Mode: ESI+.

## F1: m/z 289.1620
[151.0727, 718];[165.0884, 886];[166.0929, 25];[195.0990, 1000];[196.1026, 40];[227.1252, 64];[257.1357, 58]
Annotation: [M+H]+ of C10H20N6O4; best candidate, uncertain: COCN(CO)c1nc(N)nc(N(COC)COC)n1. Estimated probability 0.50. Eluted at 3.1 min.
Possible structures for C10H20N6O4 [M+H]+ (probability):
COCN(CO)c1nc(N)nc(N(COC)COC)n1, p=50%
COCNc1nc(NCOC)nc(N(CO)COC)n1, p=13%
none of these, p=37%
Fragment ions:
257.1357 = C9H17N6O3+ (CH4O lost)
227.1252 = C8H15N6O2+ (C2H6O2 lost)
195.0990 = C7H11N6O+ (C3H10O3 lost)

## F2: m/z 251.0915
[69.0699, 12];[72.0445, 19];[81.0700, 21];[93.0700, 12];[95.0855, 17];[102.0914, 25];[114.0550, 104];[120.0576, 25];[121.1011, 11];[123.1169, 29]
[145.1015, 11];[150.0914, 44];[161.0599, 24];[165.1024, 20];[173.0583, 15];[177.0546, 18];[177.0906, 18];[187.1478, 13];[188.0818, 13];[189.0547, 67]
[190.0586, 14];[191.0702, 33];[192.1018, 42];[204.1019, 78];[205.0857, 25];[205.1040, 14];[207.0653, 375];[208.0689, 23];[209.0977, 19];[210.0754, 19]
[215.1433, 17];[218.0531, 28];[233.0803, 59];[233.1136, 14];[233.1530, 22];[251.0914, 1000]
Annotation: Ion formula probably C13H15O5+. Estimated probability 0.78. Eluted at 3.0 min.
Fragment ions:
251.0914 = C13H15O5+ (precursor)
233.0803 = C13H13O4+ (H2O lost)
207.0653 = C11H11O4+ (C2H4O lost)
205.0857 = C12H13O3+ (CH2O2 lost)
191.0702 = C11H11O3+ (C2H4O2 lost)
189.0547 = C11H9O3+ (C2H6O2 lost)
177.0906 = C11H13O2+ (C2H2O3 lost)
177.0546 = C10H9O3+ (C3H6O2 lost)
161.0599 = C10H9O2+ (C3H6O3 lost)
95.0855 = C7H11+
81.0700 = C6H9+

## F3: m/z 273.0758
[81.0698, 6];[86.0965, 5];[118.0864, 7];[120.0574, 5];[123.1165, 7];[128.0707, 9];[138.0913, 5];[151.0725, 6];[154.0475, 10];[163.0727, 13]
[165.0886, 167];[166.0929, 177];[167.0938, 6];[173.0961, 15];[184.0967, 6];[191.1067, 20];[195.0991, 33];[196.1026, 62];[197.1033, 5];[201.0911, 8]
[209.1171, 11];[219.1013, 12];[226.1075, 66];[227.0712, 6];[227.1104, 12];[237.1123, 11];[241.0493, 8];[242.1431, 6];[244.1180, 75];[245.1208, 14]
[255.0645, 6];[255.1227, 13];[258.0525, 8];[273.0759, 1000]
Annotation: Ion formula probably C15H13O5+. A better scan would help confirm this. Eluted at 3.0 min.

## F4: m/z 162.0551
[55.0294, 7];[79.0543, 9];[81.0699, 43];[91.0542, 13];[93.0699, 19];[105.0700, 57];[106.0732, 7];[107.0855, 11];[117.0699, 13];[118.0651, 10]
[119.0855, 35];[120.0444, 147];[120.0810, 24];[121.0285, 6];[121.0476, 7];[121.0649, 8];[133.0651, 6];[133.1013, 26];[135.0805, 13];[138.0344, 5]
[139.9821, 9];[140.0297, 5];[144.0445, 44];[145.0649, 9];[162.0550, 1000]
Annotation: Ion formula probably C9H8NO2+. Eluted at 3.1 min.

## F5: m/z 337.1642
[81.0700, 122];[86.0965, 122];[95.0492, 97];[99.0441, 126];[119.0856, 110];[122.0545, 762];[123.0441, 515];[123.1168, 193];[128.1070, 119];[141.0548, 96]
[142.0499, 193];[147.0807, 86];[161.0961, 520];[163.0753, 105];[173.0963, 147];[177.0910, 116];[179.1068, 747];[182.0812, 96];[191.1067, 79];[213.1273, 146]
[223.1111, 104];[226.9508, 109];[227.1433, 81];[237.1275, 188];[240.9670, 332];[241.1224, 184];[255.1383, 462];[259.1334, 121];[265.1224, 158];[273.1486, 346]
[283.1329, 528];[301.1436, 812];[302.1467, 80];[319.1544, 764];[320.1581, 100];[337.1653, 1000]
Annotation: Losses from the precursor: H2O to 319.1544, 2 H2O to 301.1436, 3 H2O to 283.1329, CH2O2 + H2O to 273.1486. By mass alone: 142.0499 C6H8NO3+, 141.0548 C7H9O3+, 128.1070 C7H14NO+, 123.1168 C9H15+, 123.0441 C7H7O2+, 119.0856 C9H11+, 99.0441 C5H7O2+, 95.0492 C6H7O+, 86.0965 C5H12N+, 81.0700 C6H9+. No confident formula. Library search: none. Eluted at 3.1 min.

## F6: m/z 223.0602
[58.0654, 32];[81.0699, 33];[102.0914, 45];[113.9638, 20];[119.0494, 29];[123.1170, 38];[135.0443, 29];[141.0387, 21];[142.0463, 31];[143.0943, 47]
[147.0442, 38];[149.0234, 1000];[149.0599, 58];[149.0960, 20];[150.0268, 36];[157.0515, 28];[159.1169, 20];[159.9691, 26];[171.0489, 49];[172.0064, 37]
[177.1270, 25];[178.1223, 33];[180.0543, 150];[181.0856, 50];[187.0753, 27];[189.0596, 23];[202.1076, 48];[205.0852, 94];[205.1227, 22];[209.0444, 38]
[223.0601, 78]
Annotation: Likely formula C11H10O5 ([M+H]+, ion C11H11O5+). Estimated probability 0.89. Eluted at 3.1 min.
Fragment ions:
223.0601 = C11H11O5+ (precursor)
149.0599 = C9H9O2+ (C2H2O3 lost)
149.0234 = C8H5O3+ (C3H6O2 lost)

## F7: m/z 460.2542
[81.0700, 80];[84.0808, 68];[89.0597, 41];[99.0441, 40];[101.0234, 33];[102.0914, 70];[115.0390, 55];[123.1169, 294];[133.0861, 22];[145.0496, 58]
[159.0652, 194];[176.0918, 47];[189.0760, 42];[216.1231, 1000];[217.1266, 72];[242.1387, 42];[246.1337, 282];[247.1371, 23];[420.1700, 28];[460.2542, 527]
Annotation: Ion formula probably C22H38NO9+. Estimated probability 0.87. Eluted at 3.0 min.
Fragment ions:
460.2542 = C22H38NO9+ (precursor)
246.1337 = C11H20NO5+
242.1387 = C12H20NO4+
216.1231 = C10H18NO4+
189.0760 = C8H13O5+
176.0918 = C7H14NO4+
159.0652 = C7H11O4+
145.0496 = C6H9O4+
123.1169 = C9H15+
115.0390 = C5H7O3+
102.0914 = C5H12NO+
99.0441 = C5H7O2+
89.0597 = C4H9O2+
84.0808 = C5H10N+
81.0700 = C6H9+

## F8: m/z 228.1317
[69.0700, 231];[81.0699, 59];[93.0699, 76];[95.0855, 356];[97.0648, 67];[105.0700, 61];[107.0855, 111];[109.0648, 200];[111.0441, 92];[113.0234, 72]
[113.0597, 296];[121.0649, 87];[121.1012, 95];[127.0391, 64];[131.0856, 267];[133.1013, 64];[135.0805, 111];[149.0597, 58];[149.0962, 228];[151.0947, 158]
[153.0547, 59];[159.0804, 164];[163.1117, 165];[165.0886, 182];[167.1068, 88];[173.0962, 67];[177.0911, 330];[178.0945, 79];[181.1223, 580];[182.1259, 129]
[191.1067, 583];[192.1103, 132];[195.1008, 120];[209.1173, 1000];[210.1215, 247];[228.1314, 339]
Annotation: Likely formula C12H18O4 ([M+H]+, ion C12H19O4+). The selected precursor is its M+1 isotope peak. Estimated probability 0.91. Eluted at 3.1 min.

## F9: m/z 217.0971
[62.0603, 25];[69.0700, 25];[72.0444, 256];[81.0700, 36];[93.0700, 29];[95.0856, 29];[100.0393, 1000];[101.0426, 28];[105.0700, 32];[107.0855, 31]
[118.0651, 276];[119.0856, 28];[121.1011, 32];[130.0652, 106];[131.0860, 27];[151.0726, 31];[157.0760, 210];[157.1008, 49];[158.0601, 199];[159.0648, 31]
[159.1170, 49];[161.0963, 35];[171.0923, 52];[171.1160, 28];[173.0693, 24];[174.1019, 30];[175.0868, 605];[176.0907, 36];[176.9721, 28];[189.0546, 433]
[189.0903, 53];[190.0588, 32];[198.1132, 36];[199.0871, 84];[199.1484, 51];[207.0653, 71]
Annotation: [M+H]+ of C12H12N2O2; best candidate, uncertain: N-Acetyl-beta-oxotryptamine, CC(=O)NCC(=O)c1c[nH]c2ccccc12. Estimated probability 0.69. Eluted at 3.0 min.
Possible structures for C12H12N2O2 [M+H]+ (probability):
N-Acetyl-beta-oxotryptamine, CC(=O)NCC(=O)c1c[nH]c2ccccc12, p=69%
N-[(1S)-1-(1H-indol-3-yl)-2-oxoethyl]acetamide, CC(=O)NC(C=O)c1c[nH]c2ccccc12, p=4%
none of these, p=27%
Fragment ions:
199.0871 = C12H11N2O+ (H2O lost)
175.0868 = C10H11N2O+ (C2H2O lost)
171.0923 = C11H11N2+ (CH2O2 lost)
158.0601 = C10H8NO+ (C2H5NO lost)
157.0760 = C10H9N2+ (C2H4O2 lost)
130.0652 = C9H8N+ (C3H5NO2 lost)
118.0651 = C8H8N+ (C4H5NO2 lost)
100.0393 = C4H6NO2+
72.0444 = C3H6NO+

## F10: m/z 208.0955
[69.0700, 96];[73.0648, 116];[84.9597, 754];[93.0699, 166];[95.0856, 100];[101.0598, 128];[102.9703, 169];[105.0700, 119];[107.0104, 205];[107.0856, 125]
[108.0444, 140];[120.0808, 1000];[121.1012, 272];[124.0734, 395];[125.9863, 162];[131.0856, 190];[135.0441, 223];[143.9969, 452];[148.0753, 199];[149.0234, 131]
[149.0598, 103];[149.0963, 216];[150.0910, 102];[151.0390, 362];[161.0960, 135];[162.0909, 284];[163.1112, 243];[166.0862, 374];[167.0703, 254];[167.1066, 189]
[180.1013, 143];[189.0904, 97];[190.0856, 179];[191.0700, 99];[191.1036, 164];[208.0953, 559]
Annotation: Losses from the precursor: H2O to 190.0856, CO to 180.1013, CH2O2 to 162.0909, C2H4O2 to 148.0753. By mass alone: 150.0910 C9H12NO+, 149.0963 C10H13O+, 148.0753 C9H10NO+, 131.0856 C10H11+, 120.0808 C8H10N+, 108.0444 C6H6NO+, 107.0856 C8H11+, 105.0700 C8H9+, 101.0598 C5H9O2+, 95.0856 C7H11+, 93.0699 C7H9+, 73.0648 C4H9O+, 69.0700 C5H9+. No confident formula. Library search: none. Eluted at 3.1 min.

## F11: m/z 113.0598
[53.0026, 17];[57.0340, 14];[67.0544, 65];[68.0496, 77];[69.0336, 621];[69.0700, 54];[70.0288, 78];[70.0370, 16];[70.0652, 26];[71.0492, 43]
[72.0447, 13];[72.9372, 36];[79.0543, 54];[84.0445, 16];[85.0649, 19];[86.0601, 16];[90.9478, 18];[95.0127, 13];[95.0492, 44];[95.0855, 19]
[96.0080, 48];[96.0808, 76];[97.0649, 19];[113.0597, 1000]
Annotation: [M+H-H2O]+ of C6H10O3; best candidate, uncertain: (Hydroxyethyl)methacrylate, C=C(C)C(=O)OCCO. Estimated probability 0.65. Eluted at 3.0 min.
Possible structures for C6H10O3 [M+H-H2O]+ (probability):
(Hydroxyethyl)methacrylate, C=C(C)C(=O)OCCO, p=65%
none of these, p=35%
Fragment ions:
113.0597 = C6H9O2+ (precursor)
95.0492 = C6H7O+ (H2O lost)
71.0492 = C4H7O+ (C2H2O lost)
69.0700 = C5H9+ (CO2 lost)
69.0336 = C4H5O+ (C2H4O lost)
67.0544 = C5H7+ (CH2O2 lost)

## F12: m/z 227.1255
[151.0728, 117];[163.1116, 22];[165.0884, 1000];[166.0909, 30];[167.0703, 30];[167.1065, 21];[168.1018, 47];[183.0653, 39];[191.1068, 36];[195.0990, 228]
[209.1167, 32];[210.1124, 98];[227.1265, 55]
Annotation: Losses from the precursor: CH4O to 195.0990. Formula candidates: C10H20NaO4+, score 0.12. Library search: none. Eluted at 3.0 min.

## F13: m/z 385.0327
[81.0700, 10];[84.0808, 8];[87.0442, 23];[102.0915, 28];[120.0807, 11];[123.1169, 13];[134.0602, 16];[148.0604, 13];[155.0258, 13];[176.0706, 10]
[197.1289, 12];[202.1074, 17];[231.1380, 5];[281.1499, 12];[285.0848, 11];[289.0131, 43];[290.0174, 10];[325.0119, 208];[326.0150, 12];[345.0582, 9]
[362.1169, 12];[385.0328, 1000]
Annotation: Ion formula probably C14H16Cl2N2NaO5+. This ion alone may not settle the call. Estimated probability 0.69. Eluted at 3.1 min.
Fragment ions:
385.0328 = C14H16Cl2N2NaO5+ (precursor)
325.0119 = C12H12Cl2N2NaO3+ (C2H4O2 lost)
285.0848 = C13H14N2NaO4+ (CH2Cl2O lost)
202.1074 = C9H16NO4+
176.0706 = C10H10NO2+
155.0258 = C8H8ClO+
148.0604 = C5H10NO4+
134.0602 = C8H8NO+
123.1169 = C9H15+
120.0807 = C8H10N+
102.0915 = C5H12NO+
87.0442 = C4H7O2+
81.0700 = C6H9+

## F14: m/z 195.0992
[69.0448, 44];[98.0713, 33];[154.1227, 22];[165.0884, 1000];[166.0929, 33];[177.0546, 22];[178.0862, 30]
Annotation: Ion formula probably C7H11N6O+. May be an in-source fragment. Estimated probability 0.87. Eluted at 3.0 min.
Fragment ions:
165.0884 = C6H9N6+ (CH2O lost)
69.0448 = C3H5N2+

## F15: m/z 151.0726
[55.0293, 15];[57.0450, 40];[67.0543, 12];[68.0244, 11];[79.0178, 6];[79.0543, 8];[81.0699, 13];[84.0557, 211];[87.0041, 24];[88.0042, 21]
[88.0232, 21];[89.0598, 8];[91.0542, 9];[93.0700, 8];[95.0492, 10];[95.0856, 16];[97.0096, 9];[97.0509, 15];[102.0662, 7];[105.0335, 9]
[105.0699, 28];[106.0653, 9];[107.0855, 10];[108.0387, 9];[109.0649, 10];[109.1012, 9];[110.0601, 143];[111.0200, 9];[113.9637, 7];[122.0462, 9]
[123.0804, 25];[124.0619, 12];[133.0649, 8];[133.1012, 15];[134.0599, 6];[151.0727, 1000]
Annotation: By mass alone: 110.0601 C6H8NO+, 97.0509 C3H5N4+, 95.0856 C7H11+, 84.0557 C3H6N3+, 81.0699 C6H9+, 68.0244 C2H2N3+, 67.0543 C5H7+, 57.0450 C2H5N2+. No confident formula. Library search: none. Eluted at 3.0 min.

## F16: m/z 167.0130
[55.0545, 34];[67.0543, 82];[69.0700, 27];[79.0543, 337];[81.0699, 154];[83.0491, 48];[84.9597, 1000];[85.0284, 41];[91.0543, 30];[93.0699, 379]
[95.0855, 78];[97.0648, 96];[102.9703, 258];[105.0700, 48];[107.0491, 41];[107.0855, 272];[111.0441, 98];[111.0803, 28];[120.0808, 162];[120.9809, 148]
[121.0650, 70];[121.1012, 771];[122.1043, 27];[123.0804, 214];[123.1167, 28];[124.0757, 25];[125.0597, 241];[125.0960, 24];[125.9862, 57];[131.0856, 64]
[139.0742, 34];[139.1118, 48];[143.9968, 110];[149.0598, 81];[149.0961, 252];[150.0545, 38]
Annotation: Likely inorganic or metal-containing ion. A better scan would help confirm this. Estimated probability 0.78. Eluted at 3.0 min.

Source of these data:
Organism or sample type: Alternaria
MS platform: Q Exactive
Study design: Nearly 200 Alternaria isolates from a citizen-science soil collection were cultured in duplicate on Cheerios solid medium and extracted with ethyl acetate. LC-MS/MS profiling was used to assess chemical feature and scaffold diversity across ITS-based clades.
Time: 3 weeks
Extract: ethyl acetate
Material: fungal culture extract
Method: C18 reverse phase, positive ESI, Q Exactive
Data set: Chemical and Genetic Fungal Diversity
Keywords: LCMS, ALTERNARIA
